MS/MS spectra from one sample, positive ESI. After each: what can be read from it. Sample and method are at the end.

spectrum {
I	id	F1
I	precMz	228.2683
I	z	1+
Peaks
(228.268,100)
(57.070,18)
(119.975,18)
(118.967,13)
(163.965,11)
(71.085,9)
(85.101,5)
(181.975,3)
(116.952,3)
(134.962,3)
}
Ion formula probably C15H34N+. RT = 6.7 min

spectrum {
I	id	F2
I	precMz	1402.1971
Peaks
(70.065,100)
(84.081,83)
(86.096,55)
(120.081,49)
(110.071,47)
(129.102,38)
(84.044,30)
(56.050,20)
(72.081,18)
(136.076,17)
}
Low-mass fragments fit 136.076 C8H10NO+, 129.102 C6H13N2O+, 120.081 C8H10N+, 110.071 C5H8N3+, 86.096 C5H12N+, 84.081 C5H10N+, 84.044 C4H6NO+, 72.081 C4H10N+, 70.065 C4H8N+, 56.050 C3H6N+. Formula: undetermined. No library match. RT = 6.7 min

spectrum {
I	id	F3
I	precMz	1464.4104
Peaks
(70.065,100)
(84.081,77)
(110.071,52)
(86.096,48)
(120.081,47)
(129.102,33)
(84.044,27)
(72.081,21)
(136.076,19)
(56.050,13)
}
Low-mass fragments fit 136.076 C8H10NO+, 129.102 C6H13N2O+, 120.081 C8H10N+, 110.071 C5H8N3+, 86.096 C5H12N+, 84.081 C5H10N+, 84.044 C4H6NO+, 72.081 C4H10N+, 70.065 C4H8N+, 56.050 C3H6N+. Formula: undetermined. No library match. RT = 6.7 min

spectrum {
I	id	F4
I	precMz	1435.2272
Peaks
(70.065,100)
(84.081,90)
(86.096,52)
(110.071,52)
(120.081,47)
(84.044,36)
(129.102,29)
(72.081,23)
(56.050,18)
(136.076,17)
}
Low-mass fragments fit 136.076 C8H10NO+, 129.102 C6H13N2O+, 120.081 C8H10N+, 110.071 C5H8N3+, 86.096 C5H12N+, 84.081 C5H10N+, 84.044 C4H6NO+, 72.081 C4H10N+, 70.065 C4H8N+, 56.050 C3H6N+. Formula: undetermined. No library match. RT = 6.7 min

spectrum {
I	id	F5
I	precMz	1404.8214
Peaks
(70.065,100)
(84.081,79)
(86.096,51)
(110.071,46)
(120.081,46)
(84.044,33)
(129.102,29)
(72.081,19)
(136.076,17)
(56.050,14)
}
Low-mass fragments fit 136.076 C8H10NO+, 129.102 C6H13N2O+, 120.081 C8H10N+, 110.071 C5H8N3+, 86.096 C5H12N+, 84.081 C5H10N+, 84.044 C4H6NO+, 72.081 C4H10N+, 70.065 C4H8N+, 56.050 C3H6N+. Formula: undetermined. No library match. RT = 6.7 min

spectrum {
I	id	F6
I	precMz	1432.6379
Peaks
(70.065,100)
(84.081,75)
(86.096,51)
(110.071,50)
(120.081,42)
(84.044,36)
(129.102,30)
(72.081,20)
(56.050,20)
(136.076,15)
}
Low-mass fragments fit 136.076 C8H10NO+, 129.102 C6H13N2O+, 120.081 C8H10N+, 110.071 C5H8N3+, 86.096 C5H12N+, 84.081 C5H10N+, 84.044 C4H6NO+, 72.081 C4H10N+, 70.065 C4H8N+, 56.050 C3H6N+. Formula: undetermined. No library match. RT = 6.7 min

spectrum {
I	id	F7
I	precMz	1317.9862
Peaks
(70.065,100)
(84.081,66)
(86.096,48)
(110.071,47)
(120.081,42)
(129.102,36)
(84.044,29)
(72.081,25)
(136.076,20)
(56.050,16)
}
Low-mass fragments fit 136.076 C8H10NO+, 129.102 C6H13N2O+, 120.081 C8H10N+, 110.071 C5H8N3+, 86.096 C5H12N+, 84.081 C5H10N+, 84.044 C4H6NO+, 72.081 C4H10N+, 70.065 C4H8N+, 56.050 C3H6N+. Formula: undetermined. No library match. RT = 6.7 min

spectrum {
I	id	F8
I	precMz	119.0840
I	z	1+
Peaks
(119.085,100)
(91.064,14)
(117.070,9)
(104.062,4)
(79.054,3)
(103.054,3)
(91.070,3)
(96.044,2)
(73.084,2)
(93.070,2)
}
The ion is C9H11+. RT = 6.7 min

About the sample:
Source: Mus musculus
MS platform: Q Exactive
Preparation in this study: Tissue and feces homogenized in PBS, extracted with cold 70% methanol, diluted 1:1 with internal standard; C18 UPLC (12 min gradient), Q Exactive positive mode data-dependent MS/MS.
Genotype: wild type
Material: blood serum
Extract: 70% methanol
Dataset: BAAT knockout mouse metabolome
